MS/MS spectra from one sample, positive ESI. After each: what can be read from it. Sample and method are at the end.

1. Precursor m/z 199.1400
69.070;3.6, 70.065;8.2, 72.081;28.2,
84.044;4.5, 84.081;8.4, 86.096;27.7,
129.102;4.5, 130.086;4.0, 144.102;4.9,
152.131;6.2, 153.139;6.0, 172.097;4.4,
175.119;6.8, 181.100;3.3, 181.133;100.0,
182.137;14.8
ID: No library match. No formula scored well. Fragments with one fitting formula: 86.096 C5H12N+, 72.081 C4H10N+. Retention 0.5 min.

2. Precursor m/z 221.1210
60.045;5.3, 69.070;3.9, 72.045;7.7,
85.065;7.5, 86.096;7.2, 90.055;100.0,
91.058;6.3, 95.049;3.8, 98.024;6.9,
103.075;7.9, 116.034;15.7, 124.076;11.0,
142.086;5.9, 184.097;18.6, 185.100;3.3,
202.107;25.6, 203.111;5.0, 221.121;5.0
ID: Likely pantothenic acid, CC(C)(CO)C(O)C(=O)NCCC(=O)O (C9H17NO5, [M+H]+). The selected precursor is its M+1 isotope peak. Estimated probability 0.77. Retention 0.6 min.

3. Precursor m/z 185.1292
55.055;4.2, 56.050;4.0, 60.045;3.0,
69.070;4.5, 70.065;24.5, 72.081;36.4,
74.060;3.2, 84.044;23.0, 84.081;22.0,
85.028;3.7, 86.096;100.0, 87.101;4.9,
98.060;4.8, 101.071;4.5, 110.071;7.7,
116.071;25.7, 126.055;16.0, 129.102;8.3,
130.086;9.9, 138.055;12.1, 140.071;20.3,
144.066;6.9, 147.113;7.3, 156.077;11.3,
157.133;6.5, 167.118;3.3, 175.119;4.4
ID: C9H17N2O2+; most likely C9H16N2O2 as [M+H]+. No structure assigned. Estimated probability 0.82. Retention 0.7 min.
Annotated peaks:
  m/z 55.055 C4H7+
  m/z 56.050 C3H6N+
  m/z 69.070 C5H9+
  m/z 70.065 C4H8N+
  m/z 72.081 C4H10N+
  m/z 84.044 C4H6NO+
  m/z 84.081 C5H10N+
  m/z 86.096 C5H12N+
  m/z 98.060 C5H8NO+
  m/z 101.071 C4H9N2O+
  m/z 116.071 C5H10NO2+
  m/z 126.055 C6H8NO2+
  m/z 129.102 C6H13N2O+
  m/z 130.086 C6H12NO2+
  m/z 140.071 C7H10NO2+
  m/z 147.113 C6H15N2O2+
  m/z 157.133 C8H17N2O+

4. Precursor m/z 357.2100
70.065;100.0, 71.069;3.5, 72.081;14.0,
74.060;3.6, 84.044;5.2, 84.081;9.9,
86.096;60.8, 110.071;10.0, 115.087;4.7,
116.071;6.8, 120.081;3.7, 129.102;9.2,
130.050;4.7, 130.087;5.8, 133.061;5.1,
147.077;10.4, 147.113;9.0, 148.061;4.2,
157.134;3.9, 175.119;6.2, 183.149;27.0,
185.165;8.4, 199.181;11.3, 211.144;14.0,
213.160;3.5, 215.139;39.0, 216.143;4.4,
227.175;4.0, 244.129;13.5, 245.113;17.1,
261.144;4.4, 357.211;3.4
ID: Ion formula probably C16H29N4O5+. Estimated probability 0.76. Retention 0.7 min.
Annotated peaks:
  m/z 70.065 C4H8N+
  m/z 72.081 C4H10N+
  m/z 84.044 C4H6NO+
  m/z 84.081 C5H10N+
  m/z 86.096 C5H12N+
  m/z 110.071 C5H8N3+
  m/z 115.087 C5H11N2O+
  m/z 116.071 C5H10NO2+
  m/z 129.102 C6H13N2O+
  m/z 130.050 C5H8NO3+
  m/z 130.087 C6H12NO2+
  m/z 133.061 C4H9N2O3+
  m/z 147.077 C5H11N2O3+
  m/z 147.113 C6H15N2O2+
  m/z 148.061 C5H10NO4+
  m/z 175.119 C6H15N4O2+
  m/z 183.149 C10H19N2O+
  m/z 185.165 C10H21N2O+
  m/z 199.181 C11H23N2O+
  m/z 211.144 C11H19N2O2+
  m/z 215.139 C10H19N2O3+
  m/z 244.129 C10H18N3O4+
  m/z 245.113 C10H17N2O5+
  m/z 261.144 C11H21N2O5+
  m/z 357.211 C16H29N4O5+ precursor

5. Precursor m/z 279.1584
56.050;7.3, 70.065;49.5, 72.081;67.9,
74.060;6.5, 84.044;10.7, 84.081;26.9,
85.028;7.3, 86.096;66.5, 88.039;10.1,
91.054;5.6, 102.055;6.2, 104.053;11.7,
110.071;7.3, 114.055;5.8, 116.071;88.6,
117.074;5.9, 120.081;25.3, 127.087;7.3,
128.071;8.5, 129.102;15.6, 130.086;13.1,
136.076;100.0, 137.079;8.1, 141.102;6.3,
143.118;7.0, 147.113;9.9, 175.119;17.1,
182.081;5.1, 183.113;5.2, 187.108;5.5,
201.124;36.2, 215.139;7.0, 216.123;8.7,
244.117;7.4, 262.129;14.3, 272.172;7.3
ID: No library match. No formula scored well. Fragments with one fitting formula: 120.081 C8H10N+, 116.071 C5H10NO2+, 114.055 C5H8NO2+, 102.055 C4H8NO2+, 91.054 C7H7+, 88.039 C3H6NO2+, 86.096 C5H12N+, 85.028 C4H5O2+, 84.081 C5H10N+, 84.044 C4H6NO+, 74.060 C3H8NO+, 72.081 C4H10N+, 70.065 C4H8N+, 56.050 C3H6N+. Retention 0.9 min.

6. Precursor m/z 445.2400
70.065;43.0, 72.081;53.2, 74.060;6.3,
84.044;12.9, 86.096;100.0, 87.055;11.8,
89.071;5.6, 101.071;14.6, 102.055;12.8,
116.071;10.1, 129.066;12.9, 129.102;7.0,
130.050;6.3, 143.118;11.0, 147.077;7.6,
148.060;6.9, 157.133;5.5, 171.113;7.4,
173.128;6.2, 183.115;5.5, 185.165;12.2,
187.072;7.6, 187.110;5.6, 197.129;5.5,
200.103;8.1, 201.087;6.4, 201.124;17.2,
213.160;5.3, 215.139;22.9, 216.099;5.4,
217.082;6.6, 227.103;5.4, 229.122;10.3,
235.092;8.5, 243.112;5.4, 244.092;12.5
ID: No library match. No formula scored well. Fragments with one fitting formula: 130.050 C5H8NO3+, 116.071 C5H10NO2+, 102.055 C4H8NO2+, 101.071 C4H9N2O+, 89.071 C3H9N2O+, 87.055 C3H7N2O+, 86.096 C5H12N+, 84.044 C4H6NO+, 74.060 C3H8NO+, 72.081 C4H10N+, 70.065 C4H8N+. Retention 0.9 min.

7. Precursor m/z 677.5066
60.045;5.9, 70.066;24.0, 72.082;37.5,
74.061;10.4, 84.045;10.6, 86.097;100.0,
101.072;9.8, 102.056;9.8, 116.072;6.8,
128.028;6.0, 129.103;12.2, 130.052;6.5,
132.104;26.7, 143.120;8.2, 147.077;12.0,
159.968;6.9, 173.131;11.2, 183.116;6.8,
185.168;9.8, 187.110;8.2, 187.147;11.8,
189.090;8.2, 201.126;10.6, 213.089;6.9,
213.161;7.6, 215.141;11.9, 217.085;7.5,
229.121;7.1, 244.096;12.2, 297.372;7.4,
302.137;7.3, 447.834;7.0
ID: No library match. No formula scored well. Fragments with one fitting formula: 129.103 C6H13N2O+, 116.072 C5H10NO2+, 102.056 C4H8NO2+, 101.072 C4H9N2O+, 86.097 C5H12N+, 84.045 C4H6NO+, 74.061 C3H8NO+, 72.082 C4H10N+, 70.066 C4H8N+, 60.045 C2H6NO+. Retention 0.9 min.

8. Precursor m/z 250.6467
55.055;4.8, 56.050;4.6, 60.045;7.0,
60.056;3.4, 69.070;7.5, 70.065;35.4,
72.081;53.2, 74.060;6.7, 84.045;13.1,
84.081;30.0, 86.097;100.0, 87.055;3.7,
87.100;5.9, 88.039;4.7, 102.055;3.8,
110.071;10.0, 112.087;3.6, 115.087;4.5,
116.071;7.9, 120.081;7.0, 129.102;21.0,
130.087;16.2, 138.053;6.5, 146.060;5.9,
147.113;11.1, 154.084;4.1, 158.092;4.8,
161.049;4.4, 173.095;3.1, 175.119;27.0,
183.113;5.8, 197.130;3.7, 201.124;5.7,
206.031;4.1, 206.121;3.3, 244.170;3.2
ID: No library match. No formula scored well. Retention 1.1 min.

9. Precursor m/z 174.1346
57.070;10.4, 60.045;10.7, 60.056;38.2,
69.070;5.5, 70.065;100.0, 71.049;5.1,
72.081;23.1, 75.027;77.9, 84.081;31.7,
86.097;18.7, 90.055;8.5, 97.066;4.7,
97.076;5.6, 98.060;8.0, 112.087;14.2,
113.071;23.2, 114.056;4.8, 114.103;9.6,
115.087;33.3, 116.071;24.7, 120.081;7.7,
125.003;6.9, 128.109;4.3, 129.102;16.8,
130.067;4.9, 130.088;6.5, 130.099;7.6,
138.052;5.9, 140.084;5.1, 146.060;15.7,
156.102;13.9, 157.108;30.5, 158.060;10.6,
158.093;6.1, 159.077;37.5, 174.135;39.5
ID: Ion formula probably C6H16N5O+. Estimated probability 0.56. Retention 1.3 min.
Ranked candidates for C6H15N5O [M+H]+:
  2-amino-5-carbamimidamidopentanimidic acid, N=C(N)NCCCC(N)C(N)=O: 28%
  other: 72%
Annotated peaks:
  m/z 60.045 C2H6NO+
  m/z 70.065 C4H8N+
  m/z 72.081 C4H10N+
  m/z 97.076 C5H9N2+
  m/z 112.087 C5H10N3+
  m/z 113.071 C5H9N2O+
  m/z 114.103 C5H12N3+
  m/z 115.087 C5H11N2O+
  m/z 157.108 C6H13N4O+
  m/z 174.135 C6H16N5O+ precursor

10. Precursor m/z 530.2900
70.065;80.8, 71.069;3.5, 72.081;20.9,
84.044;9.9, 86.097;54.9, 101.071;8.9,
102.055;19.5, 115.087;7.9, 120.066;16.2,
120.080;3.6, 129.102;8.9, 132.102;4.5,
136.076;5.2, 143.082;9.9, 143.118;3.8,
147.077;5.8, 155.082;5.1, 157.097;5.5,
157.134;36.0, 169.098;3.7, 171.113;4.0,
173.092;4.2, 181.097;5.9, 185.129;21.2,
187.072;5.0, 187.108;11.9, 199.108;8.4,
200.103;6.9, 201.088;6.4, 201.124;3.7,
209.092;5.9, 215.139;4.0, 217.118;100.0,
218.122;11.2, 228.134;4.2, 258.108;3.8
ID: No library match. No formula scored well. Fragments with one fitting formula: 120.066 C4H10NO3+, 115.087 C5H11N2O+, 102.055 C4H8NO2+, 101.071 C4H9N2O+, 86.097 C5H12N+, 84.044 C4H6NO+, 72.081 C4H10N+, 70.065 C4H8N+. Retention 1.5 min.

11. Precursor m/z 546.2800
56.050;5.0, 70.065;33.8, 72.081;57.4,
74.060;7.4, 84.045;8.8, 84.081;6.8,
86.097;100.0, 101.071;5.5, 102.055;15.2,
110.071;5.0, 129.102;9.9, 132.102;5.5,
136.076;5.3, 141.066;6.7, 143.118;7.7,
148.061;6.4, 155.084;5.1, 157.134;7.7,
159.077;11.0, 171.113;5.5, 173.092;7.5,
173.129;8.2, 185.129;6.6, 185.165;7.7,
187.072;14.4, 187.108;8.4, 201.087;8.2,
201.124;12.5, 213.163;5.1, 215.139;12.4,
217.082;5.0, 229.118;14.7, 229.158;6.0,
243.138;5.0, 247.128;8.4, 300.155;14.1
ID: C23H40N5O10+; most likely C23H39N5O10 as [M+H]+. No structure assigned. Class: Carboxylic acids and derivatives. Estimated probability 0.89. Retention 1.7 min.
Ranked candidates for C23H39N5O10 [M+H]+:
  CCC(C)C(NC(=O)C(CCC(=O)O)NC(=O)CN)C(=O)NC(C(=O)NC(CCC(=O)O)C(=O)O)C(C)C (in silico): 13%
  other: 87%
Annotated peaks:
  m/z 56.050 C3H6N+
  m/z 70.065 C4H8N+
  m/z 72.081 C4H10N+
  m/z 74.060 C3H8NO+
  m/z 84.045 C4H6NO+
  m/z 84.081 C5H10N+
  m/z 86.097 C5H12N+
  m/z 101.071 C4H9N2O+
  m/z 102.055 C4H8NO2+
  m/z 110.071 C5H8N3+
  m/z 129.102 C6H13N2O+
  m/z 132.102 C6H14NO2+
  m/z 136.076 C8H10NO+
  m/z 141.066 C6H9N2O2+
  m/z 143.118 C7H15N2O+
  m/z 157.134 C8H17N2O+
  m/z 159.077 C6H11N2O3+
  m/z 171.113 C8H15N2O2+
  m/z 173.092 C7H13N2O3+
  m/z 173.129 C8H17N2O2+
  m/z 185.129 C9H17N2O2+
  m/z 185.165 C10H21N2O+
  m/z 187.072 C7H11N2O4+
  m/z 187.108 C8H15N2O3+
  m/z 201.087 C8H13N2O4+
  m/z 201.124 C9H17N2O3+
  m/z 213.163 C16H21+
  m/z 215.139 C10H19N2O3+
  m/z 217.082 C8H13N2O5+
  m/z 229.118 C10H17N2O4+
  m/z 229.158 C16H21O+
  m/z 243.138 C16H19O2+
  m/z 247.128 C10H19N2O5+
  m/z 300.155 C13H22N3O5+

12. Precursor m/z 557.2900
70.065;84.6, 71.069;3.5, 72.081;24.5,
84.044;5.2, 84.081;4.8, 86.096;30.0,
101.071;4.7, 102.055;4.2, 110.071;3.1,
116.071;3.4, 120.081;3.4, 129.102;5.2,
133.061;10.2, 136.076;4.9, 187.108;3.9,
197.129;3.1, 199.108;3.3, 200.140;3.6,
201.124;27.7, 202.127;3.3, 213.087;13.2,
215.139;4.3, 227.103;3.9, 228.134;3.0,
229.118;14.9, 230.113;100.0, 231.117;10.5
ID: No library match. No formula scored well. Fragments with one fitting formula: 86.096 C5H12N+, 84.044 C4H6NO+, 72.081 C4H10N+, 70.065 C4H8N+. Retention 1.9 min.

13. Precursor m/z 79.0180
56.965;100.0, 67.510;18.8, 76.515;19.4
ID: Composition C5H3O+; not identified further. May be an in-source fragment. Some main peaks are unassigned, so the spectrum may be mixed. Retention 2.2 min.

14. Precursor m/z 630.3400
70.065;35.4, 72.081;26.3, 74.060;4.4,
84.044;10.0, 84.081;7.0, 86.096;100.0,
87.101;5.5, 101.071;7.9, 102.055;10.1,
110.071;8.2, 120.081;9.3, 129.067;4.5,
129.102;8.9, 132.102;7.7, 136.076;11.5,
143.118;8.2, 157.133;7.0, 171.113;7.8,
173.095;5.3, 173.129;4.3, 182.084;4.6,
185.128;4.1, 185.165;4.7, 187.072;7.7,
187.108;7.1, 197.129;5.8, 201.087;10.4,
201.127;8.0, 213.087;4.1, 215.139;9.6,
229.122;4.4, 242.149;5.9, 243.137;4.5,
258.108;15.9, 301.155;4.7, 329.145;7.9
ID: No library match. No formula scored well. Fragments with one fitting formula: 120.081 C8H10N+, 102.055 C4H8NO2+, 101.071 C4H9N2O+, 86.096 C5H12N+, 84.081 C5H10N+, 84.044 C4H6NO+, 72.081 C4H10N+, 70.065 C4H8N+. Retention 2.4 min.

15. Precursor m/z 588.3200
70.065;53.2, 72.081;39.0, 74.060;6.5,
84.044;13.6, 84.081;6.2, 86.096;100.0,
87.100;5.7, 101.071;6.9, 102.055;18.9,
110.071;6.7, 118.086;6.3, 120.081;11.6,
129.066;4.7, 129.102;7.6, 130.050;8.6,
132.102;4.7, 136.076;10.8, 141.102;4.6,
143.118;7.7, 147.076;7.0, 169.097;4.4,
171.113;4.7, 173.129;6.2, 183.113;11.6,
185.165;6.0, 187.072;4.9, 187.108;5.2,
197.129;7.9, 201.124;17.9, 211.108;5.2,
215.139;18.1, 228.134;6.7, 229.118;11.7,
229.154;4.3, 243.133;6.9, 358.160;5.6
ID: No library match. No formula scored well. Fragments with one fitting formula: 130.050 C5H8NO3+, 120.081 C8H10N+, 118.086 C5H12NO2+, 102.055 C4H8NO2+, 101.071 C4H9N2O+, 86.096 C5H12N+, 84.081 C5H10N+, 84.044 C4H6NO+, 74.060 C3H8NO+, 72.081 C4H10N+, 70.065 C4H8N+. Retention 2.4 min.

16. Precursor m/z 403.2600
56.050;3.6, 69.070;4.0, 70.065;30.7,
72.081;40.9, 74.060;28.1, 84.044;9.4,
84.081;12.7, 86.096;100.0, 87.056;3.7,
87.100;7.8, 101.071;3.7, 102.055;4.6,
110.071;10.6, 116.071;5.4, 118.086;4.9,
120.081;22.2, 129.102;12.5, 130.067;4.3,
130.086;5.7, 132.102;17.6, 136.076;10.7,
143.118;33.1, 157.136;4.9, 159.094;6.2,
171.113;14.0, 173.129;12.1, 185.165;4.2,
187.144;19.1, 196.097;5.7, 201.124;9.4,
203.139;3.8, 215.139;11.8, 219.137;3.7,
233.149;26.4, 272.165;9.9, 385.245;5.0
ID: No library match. Tentative formulas, best first: C23H35N2O4+ (97% of fragment height). Fragments with one fitting formula: 120.081 C8H10N+, 116.071 C5H10NO2+, 86.096 C5H12N+, 84.081 C5H10N+, 84.044 C4H6NO+, 74.060 C3H8NO+, 72.081 C4H10N+, 70.065 C4H8N+. Retention 2.5 min.

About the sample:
Organism or sample type: Mus musculus
Instrument: Q Exactive
This injection: time: age 16 weeks; material: feces; method: RPLC positive mode Q Exactive; genotype: Ldlr knockout; treatment: air (control); health: healthy; medium: high-fat diet
Data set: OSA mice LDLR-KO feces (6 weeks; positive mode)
